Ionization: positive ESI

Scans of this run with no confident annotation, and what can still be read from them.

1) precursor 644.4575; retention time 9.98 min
81.0699 5 C6H9+
83.0492 8 C5H7O+
85.0283 6 C4H5O2+
87.0440 100 C4H7O2+
95.0853 6 C7H11+
115.0751 7 C6H11O2+
117.0909 20 C6H13O2+
133.1007 5 C10H13+
145.1011 5 C11H13+
175.1325 10 C9H19O3+
203.1273 6 C10H19O4+
221.1166 9 C13H17O3+
409.2232 4
591.3184 8
What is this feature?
Likely formula C31H62O12 ([M+NH4]+, ion C31H66NO12+).

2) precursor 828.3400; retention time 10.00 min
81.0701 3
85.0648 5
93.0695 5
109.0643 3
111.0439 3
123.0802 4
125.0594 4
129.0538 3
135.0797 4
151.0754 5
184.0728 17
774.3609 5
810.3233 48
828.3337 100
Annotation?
Low-mass fragments fit 151.0754 C9H11O2+, 125.0594 C7H9O2+, 123.0802 C8H11O+, 111.0439 C6H7O2+, 109.0643 C7H9O+, 93.0695 C7H9+, 85.0648 C5H9O+, 81.0701 C6H9+. Formula: undetermined. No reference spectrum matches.

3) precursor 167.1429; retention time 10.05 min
81.0699 5 C6H9+ (C5H10O lost)
84.9596 16
93.0697 6 C7H9+ (C4H10O lost)
95.0854 4 C7H11+ (C4H8O lost)
97.0646 5 C6H9O+ (C5H10 lost)
107.0853 10 C8H11+ (C3H8O lost)
109.1010 10 C8H13+ (C3H6O lost)
111.0802 6 C7H11O+ (C4H8 lost)
121.1009 5 C9H13+ (C2H6O lost)
123.1165 5 C9H15+ (C2H4O lost)
125.0958 21 C8H13O+ (C3H6 lost)
139.1114 5 C9H15O+ (C2H4 lost)
149.1322 8 C11H17+ (H2O lost)
167.1427 100 C11H19O+ precursor
Identity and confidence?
Likely formula C11H18O ([M+H]+, ion C11H19O+).

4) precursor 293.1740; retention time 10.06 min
111.0438 8 C6H7O2+
125.0595 3
153.0543 14 C8H9O3+
163.0387 4 C9H7O3+
181.0491 32 C9H9O4+
181.1218 4
191.1062 15 C12H15O2+
195.1011 5 C11H15O3+ (C6H10O lost)
209.1169 60 C12H17O3+ (C5H8O lost)
219.1012 10 C13H15O3+ (C4H10O lost)
237.1116 100 C13H17O4+ (C4H8 lost)
265.1791 3
293.1740 4 C17H25O4+ precursor
What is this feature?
Likely formula C17H24O4 ([M+H]+, ion C17H25O4+).

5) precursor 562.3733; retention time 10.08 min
86.0964 5 C5H12N+
104.1068 100 C5H14NO+
132.1017 22 C6H14NO2+
178.1071 6 C7H16NO4+
562.3733 69 C32H52NO7+ precursor
Best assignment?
Tentatively LDGCC 22:6, CCC=CCC=CCC=CCC=CCC=CCC=CCCC(=O)OCC(O)COC(OCC[N+](C)(C)C)C(=O)[O-] or a related isomer (C32H51NO7, [M+H]+).
Ranked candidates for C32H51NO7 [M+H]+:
- 66% LDGCC 22:6, CCC=CCC=CCC=CCC=CCC=CCC=CCCC(=O)OCC(O)COC(OCC[N+](C)(C)C)C(=O)[O-]
- 3% CCC=CCC=CCC=CCC=CCC=CCC=CCCC(=O)OC(CO)COC(OCC[N+](C)(C)C)C(=O)[O-] (in silico)
- 31% none of these

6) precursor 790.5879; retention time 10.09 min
87.0441 4
99.0803 6 C6H11O+
101.0959 5 C6H13O+
115.0752 20 C6H11O2+
117.0908 100 C6H13O2+
175.1326 43 C9H19O3+
233.1744 13 C12H25O4+
447.3463 5
What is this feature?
[M+NH4]+ of C39H80O14, probably CC(O)COC(C)COC(C)COC(C)COC(C)COC(C)COC(C)COC(C)COC(C)COC(C)COC(C)COC(C)COC(C)CO.
Ranked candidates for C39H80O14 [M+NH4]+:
- 76% CC(O)COC(C)COC(C)COC(C)COC(C)COC(C)COC(C)COC(C)COC(C)COC(C)COC(C)COC(C)COC(C)CO
- 24% none of these

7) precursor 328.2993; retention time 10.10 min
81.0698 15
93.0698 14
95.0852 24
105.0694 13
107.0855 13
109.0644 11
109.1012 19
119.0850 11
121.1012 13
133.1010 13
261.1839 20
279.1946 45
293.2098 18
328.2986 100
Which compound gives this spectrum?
Low-mass fragments fit 133.1010 C10H13+, 121.1012 C9H13+, 119.0850 C9H11+, 109.1012 C8H13+, 109.0644 C7H9O+, 107.0855 C8H11+, 105.0694 C8H9+, 95.0852 C7H11+, 93.0698 C7H9+, 81.0698 C6H9+. Formula: undetermined. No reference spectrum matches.

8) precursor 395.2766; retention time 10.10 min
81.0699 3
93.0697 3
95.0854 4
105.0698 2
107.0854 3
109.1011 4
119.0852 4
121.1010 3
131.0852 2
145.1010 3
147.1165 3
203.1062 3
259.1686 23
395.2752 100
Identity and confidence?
Low-mass fragments fit 147.1165 C11H15+, 145.1010 C11H13+, 131.0852 C10H11+, 121.1010 C9H13+, 119.0852 C9H11+, 109.1011 C8H13+, 107.0854 C8H11+, 105.0698 C8H9+, 95.0854 C7H11+, 93.0697 C7H9+, 81.0699 C6H9+. Formula: undetermined. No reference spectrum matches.
